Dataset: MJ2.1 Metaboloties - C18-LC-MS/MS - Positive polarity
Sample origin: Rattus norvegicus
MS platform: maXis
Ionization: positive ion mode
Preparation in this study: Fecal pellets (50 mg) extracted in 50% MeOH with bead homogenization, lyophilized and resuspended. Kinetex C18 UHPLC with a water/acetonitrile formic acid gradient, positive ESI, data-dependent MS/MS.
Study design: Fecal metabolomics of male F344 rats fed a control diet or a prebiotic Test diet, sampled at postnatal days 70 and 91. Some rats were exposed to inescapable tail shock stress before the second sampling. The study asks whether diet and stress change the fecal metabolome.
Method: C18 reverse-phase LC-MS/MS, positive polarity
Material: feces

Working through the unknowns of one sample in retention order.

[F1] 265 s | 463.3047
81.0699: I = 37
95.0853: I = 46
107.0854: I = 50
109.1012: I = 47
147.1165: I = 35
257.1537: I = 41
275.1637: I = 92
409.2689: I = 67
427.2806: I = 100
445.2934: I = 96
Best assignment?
Composition C27H43O6+; not identified further. Confidence 0.93.
Fragment ions: 81.0699 = C6H9+ | 95.0853 = C7H11+ | 107.0854 = C8H11+ | 109.1012 = C8H13+ | 147.1165 = C11H15+ | 257.1537 = C17H21O2+ | 275.1637 = C17H23O3+ | 445.2934 = C27H41O5+ (loss of H2O)

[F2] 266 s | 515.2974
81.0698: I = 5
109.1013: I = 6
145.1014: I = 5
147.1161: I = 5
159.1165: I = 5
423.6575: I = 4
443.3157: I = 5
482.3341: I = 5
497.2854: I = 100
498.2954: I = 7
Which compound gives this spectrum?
Formula candidates: C28H44NaO7+ (score 0.82, explains 74%); C25H43N2O9+ (score 0.11, explains 69%). The first would be C28H44O7 as [M+Na]+. Under C28H44NaO7+: main product ions: 497.2854 C28H42NaO6+, 159.1165 C12H15+, 147.1161 C11H15+, 145.1014 C11H13+, 109.1013 C8H13+, 81.0698 C6H9+.

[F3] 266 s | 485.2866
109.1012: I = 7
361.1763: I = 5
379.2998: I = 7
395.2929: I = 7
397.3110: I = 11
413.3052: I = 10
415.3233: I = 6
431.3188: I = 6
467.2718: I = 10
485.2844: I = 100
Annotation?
By mass alone: 109.1012 C8H13+.
